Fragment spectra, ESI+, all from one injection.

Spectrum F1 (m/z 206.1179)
91.0544 1
105.0701 2 C8H9+
113.9639 1
121.0651 1
132.0444 1 C8H6NO+
133.1016 2 C10H13+
146.0728 1
147.0806 1
160.1116 1
161.0964 29 C11H13O+
163.0630 15 C9H9NO2+•
164.0709 3 C9H10NO2+
178.0502 10
188.1069 2 C12H14NO+
189.0913 7 C12H13O2+
206.1179 100 C12H16NO2+ (precursor)
Interpretation: Likely formula C12H15NO2 ([M+H]+, ion C12H16NO2+). (p = 0.84). Elutes at 10.3 min.

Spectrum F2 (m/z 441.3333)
81.0701 5 C6H9+
84.0810 8 C5H10N+
102.0916 100 C5H12NO+
123.1173 8 C9H15+
128.1072 4
140.1436 11 C9H18N+
258.1703 3
441.3330 69 C24H45N2O5+ (precursor)
Interpretation: Likely formula C24H44N2O5 ([M+H]+, ion C24H45N2O5+). Likely class: Piperidines. (p = 0.90). Elutes at 7.5 min.
Ranked candidates for C24H44N2O5 [M+H]+: CC1(C)CC(OC(=O)CCC(=O)OC2CC(C)(C)N(CCO)C(C)(C)C2)CC(C)(C)N1 (in silico), p=16%; other, p=84%

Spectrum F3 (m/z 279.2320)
79.0545 10 C6H7+
81.0702 100 C6H9+
83.0857 4
84.9598 3
93.0700 7 C7H9+
95.0857 88 C7H11+
105.0700 2
107.0858 7 C8H11+
109.1014 51 C8H13+
121.1011 3
123.1169 31 C9H15+
131.0853 3
133.1013 3
135.1173 2
137.0964 2
137.1328 11 C10H17+
146.9969 4
147.1177 2
149.0236 19
149.1331 2
151.1488 3
158.9970 3
159.1168 2
161.0130 2
173.1330 4
189.0064 2
201.0081 5
219.0186 3
219.0578 30
223.1701 2
237.0285 3
243.2099 3
251.0439 9
261.2216 4
269.0524 2
279.2318 42 C18H31O2+ (precursor)
Interpretation: Likely the lipid FA 18:3 (C18H30O2, [M+H]+). (p = 0.81). Elutes at 1.5 min.

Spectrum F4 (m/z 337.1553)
79.0546 5 C6H7+
81.0702 15 C6H9+
83.0858 4
91.0545 3
93.0700 8 C7H9+
95.0857 12 C7H11+
105.0702 5 C8H9+
107.0857 6 C8H11+
109.0652 5 C7H9O+
109.1015 8 C8H13+
111.0809 3
119.0855 5 C9H11+
121.1014 7 C9H13+
123.0805 4 C8H11O+
125.0964 3
133.1013 4
135.1173 3
137.0961 3
145.1015 3
147.1171 4
163.1120 2
265.0982 2
273.1863 3
280.0826 5
291.1952 4
293.0923 38 C17H13N2O3+
294.1000 39 C17H14N2O3+•
295.1072 12 C17H15N2O3+
305.1286 9 C19H17N2O2+
307.1075 22 C18H15N2O3+
319.2254 6
322.1315 100 C19H18N2O3+•
337.1562 59 C20H21N2O3+ (precursor)
Interpretation: Likely formula C20H20N2O3 ([M+H]+, ion C20H21N2O3+). (p = 0.82). Elutes at 10.5 min.

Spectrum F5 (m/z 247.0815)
71.0133 32 C3H3O2+
73.0288 17 C3H5O2+
75.0083 13 C2H3O3+
84.9597 7
89.0236 39 C3H5O3+
89.0601 14 C4H9O2+
90.1083 3
101.0598 4
103.0391 6 C4H7O3+
115.0142 4
116.9676 4
117.0182 14 C4H5O4+
117.0547 21 C5H9O3+
129.0183 5 C5H5O4+
131.0019 5
145.0135 14 C5H5O5+
145.0497 5 C6H9O4+
149.0124 19
156.1910 3
158.9971 8
161.0128 14
173.0138 13
173.0449 100 C7H9O5+
177.0077 9
201.0391 15 C8H9O6+
219.0186 4
226.8942 4
247.0806 16 C10H15O7+ (precursor)
Interpretation: Likely formula C10H14O7 ([M+H]+, ion C10H15O7+). (p = 0.82). Elutes at 3.8 min.
Ranked candidates for C10H14O7 [M+H]+: diethyl 5-oxo-1,4-dioxane-2,3-dicarboxylate, CCOC(=O)C1OCC(=O)OC1C(=O)OCC, p=14%; other, p=86%

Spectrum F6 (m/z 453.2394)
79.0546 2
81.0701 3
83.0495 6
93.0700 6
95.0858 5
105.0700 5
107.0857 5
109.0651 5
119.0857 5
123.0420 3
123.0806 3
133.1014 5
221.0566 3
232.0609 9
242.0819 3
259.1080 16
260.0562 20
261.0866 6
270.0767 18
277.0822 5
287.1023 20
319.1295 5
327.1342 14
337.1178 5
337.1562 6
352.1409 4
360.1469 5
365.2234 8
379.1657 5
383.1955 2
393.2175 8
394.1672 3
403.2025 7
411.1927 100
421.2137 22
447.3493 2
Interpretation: Neutral losses: CH4O to 421.2137, C3H6 to 411.1927. Small ions: 133.1014 C10H13+, 119.0857 C9H11+, 109.0651 C7H9O+, 107.0857 C8H11+, 105.0700 C8H9+, 93.0700 C7H9+, 83.0495 C5H7O+. Ranked ion formulas (unconfirmed): C26H33N2O5+ (score 0.27, explains 97%). Elutes at 10.2 min.

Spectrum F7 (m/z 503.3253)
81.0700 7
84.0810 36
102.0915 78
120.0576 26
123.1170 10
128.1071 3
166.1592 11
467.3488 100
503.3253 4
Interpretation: Neutral losses: HCl to 467.3488. Small ions: 166.1592 C11H20N+, 123.1170 C9H15+, 102.0915 C5H12NO+, 84.0810 C5H10N+, 81.0700 C6H9+. Elutes at 7.7 min.

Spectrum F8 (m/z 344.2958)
81.0702 3 C6H9+
85.0652 1
95.0856 1 C7H11+
107.0854 1 C8H11+
109.1011 1 C8H13+
121.0888 1
123.1173 1
134.0966 4 C9H12N+
135.1044 2 C9H13N+•
148.1124 4 C10H14N+
149.1203 15 C10H15N+•
150.1280 1 C10H16N+
159.1042 1
161.1202 1
162.1278 2 C11H16N+
173.1202 1
174.1281 2 C12H16N+
186.1281 1 C13H16N+
187.1355 1
188.1431 2 C13H18N+
189.1519 1
190.1594 1 C13H20N+
200.1436 1 C14H18N+
202.1589 1 C14H20N+
216.1750 10 C15H22N+
256.2062 1 C18H26N+
284.2372 2 C20H30N+
326.2829 7
344.2955 100 C23H38NO+ (precursor)
Interpretation: Ion formula probably C23H38NO+. (p = 0.78). Elutes at 9.3 min.

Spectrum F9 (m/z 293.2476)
79.0546 11 C6H7+
81.0702 100 C6H9+
83.0860 6 C6H11+
91.0543 6 C7H7+
93.0701 12 C7H9+
95.0857 89 C7H11+
98.9753 6
105.0702 5 C8H9+
107.0857 11 C8H11+
109.1014 52 C8H13+
116.9860 7
119.0858 6 C9H11+
121.1013 10 C9H13+
123.1169 34 C9H15+
128.9861 6
131.0858 6 C10H11+
133.1014 5 C10H13+
134.9969 5
135.1170 9 C10H15+
137.1327 12 C10H17+
145.1014 5 C11H13+
146.9967 8
147.1172 7 C11H15+
149.1329 7 C11H17+
151.1487 5 C11H19+
158.9967 6
170.9972 7
173.1331 9
187.1488 5
201.0075 10
219.0183 8
237.0282 7
243.2110 12 C18H27+
261.2214 15 C18H29O+
265.0595 18
293.2477 32 C19H33O2+ (precursor)
Interpretation: A weak lead: FA 18:3 methyl ester, C19H32O2, [M+H]+. (p = 0.57). Elutes at 1.4 min.

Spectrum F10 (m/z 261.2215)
79.0545 20 C6H7+
81.0702 23 C6H9+
83.0857 5 C6H11+
85.0650 3
91.0544 15 C7H7+
93.0702 31 C7H9+
95.0490 3 C6H7O+
95.0857 26 C7H11+
97.0651 5 C6H9O+
105.0701 15 C8H9+
107.0859 25 C8H11+
109.1015 17 C8H13+
117.0701 4 C9H9+
119.0858 14 C9H11+
121.1015 34 C9H13+
123.0805 3
123.1174 4 C9H15+
131.0860 24 C10H11+
133.1014 13 C10H13+
135.1171 29 C10H15+
145.1014 26 C11H13+
147.1171 16 C11H15+
149.0240 3
149.1328 19 C11H17+
155.0021 4
159.1166 14 C12H15+
161.1327 16 C12H17+
163.1485 22 C12H19+
173.1328 23 C13H17+
175.1483 11 C13H19+
177.1642 11 C13H21+
187.1490 15 C14H19+
201.1643 3
217.1972 3
243.2111 73 C18H27+
261.2216 100 C18H29O+ (precursor)
Interpretation: A weak lead: FA 18:3, C18H30O2, [M+H-H2O]+. (p = 0.54). Elutes at 6.1 min.

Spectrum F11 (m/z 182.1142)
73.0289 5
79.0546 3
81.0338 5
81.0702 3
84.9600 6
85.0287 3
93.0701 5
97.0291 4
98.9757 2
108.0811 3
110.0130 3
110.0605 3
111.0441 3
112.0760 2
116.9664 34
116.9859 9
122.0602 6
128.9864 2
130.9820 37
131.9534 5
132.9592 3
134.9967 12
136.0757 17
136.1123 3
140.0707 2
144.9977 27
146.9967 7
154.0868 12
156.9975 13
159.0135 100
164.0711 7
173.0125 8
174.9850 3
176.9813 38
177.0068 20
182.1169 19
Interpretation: Small ions: 73.0289 C3H5O2+. Elutes at 1.4 min.

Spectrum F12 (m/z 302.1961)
81.0704 2
84.0810 9 C5H10N+ tetrahydropyridinium (piperidine type)
85.0651 11 C5H9O+
99.0440 2
101.0237 2
102.0915 3 C5H12NO+
123.1168 3
145.0498 35 C6H9O4+ (piece *CCOC(=O)CCC(=O)O)
162.0763 26 C6H12NO4+
202.1077 77 C9H16NO4+
302.1962 100 C15H28NO5+ (precursor)
Interpretation: Likely CC1(C)CC(O)CC(C)(C)N1CCOC(=O)CCC(=O)O (C15H27NO5, [M+H]+). (p = 0.73). Elutes at 3.9 min.
Ranked candidates for C15H27NO5 [M+H]+: CC1(C)CC(O)CC(C)(C)N1CCOC(=O)CCC(=O)O, p=73%; other, p=27%

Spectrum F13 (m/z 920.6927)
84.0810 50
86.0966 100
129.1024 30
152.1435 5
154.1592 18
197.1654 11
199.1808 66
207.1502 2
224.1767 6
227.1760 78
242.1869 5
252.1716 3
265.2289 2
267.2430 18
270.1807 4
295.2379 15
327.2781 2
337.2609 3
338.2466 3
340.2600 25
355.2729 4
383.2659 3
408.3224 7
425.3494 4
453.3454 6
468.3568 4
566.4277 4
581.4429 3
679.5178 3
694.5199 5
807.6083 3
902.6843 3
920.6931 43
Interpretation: Small ions: 154.1592 C10H20N+, 129.1024 C6H13N2O+, 86.0966 C5H12N+, 84.0810 C5H10N+. Elutes at 9.9 min.

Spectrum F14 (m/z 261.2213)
79.0545 17 C6H7+
81.0702 23 C6H9+
83.0856 3 C6H11+
91.0543 14 C7H7+
93.0700 27 C7H9+
95.0496 2
95.0856 26 C7H11+
97.0650 6 C6H9O+
105.0700 9 C8H9+
107.0856 24 C8H11+
109.1015 12 C8H13+
111.0807 2
117.0700 6 C9H9+
119.0856 14 C9H11+
121.1012 30 C9H13+
123.0803 2
123.1170 6 C9H15+
131.0859 14 C10H11+
133.1016 13 C10H13+
135.1170 22 C10H15+
145.1012 15 C11H13+
147.1171 16 C11H15+
149.0241 3
149.1327 17 C11H17+
151.1117 2
159.1170 13 C12H15+
161.1329 15 C12H17+
163.1483 20 C12H19+
173.1327 19 C13H17+
175.1482 6 C13H19+
177.1640 8 C13H21+
187.1485 14 C14H19+
201.1641 6 C15H21+
215.1798 2
243.2110 79 C18H27+
261.2214 100 C18H29O+ (precursor)
Interpretation: A weak lead: FA 18:3, C18H30O2, [M+H-H2O]+. (p = 0.54). Elutes at 3.8 min.

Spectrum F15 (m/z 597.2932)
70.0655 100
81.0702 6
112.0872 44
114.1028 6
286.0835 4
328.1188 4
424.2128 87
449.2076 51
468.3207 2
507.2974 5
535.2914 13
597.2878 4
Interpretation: Small ions: 114.1028 C5H12N3+, 112.0872 C5H10N3+, 81.0702 C6H9+, 70.0655 C4H8N+. Elutes at 9.2 min.

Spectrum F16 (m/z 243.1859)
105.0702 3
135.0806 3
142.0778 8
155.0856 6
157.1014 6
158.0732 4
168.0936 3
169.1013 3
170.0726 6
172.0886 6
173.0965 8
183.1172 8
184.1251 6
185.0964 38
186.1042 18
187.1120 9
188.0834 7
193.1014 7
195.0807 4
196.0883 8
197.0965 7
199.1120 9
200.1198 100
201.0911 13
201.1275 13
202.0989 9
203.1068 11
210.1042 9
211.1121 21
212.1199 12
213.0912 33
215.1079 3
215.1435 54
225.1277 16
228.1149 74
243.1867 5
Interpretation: The ion is C16H23N2+. This scan alone may not settle the call. Some main peaks are unassigned, so the spectrum may be mixed. Elutes at 8.8 min.

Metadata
Source: Solanum lycopersicum
Instrument: Q Exactive
Study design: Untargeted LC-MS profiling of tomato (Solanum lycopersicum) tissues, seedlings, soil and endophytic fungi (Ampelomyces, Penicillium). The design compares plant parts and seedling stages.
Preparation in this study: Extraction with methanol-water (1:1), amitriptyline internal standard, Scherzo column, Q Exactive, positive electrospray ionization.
Run details: extract: moist swab (50% ethanol); material: Surface; method: Scherzo column, positive ESI, Q Exactive
Data set: Tomato Endophyte Positive Mode
Accession: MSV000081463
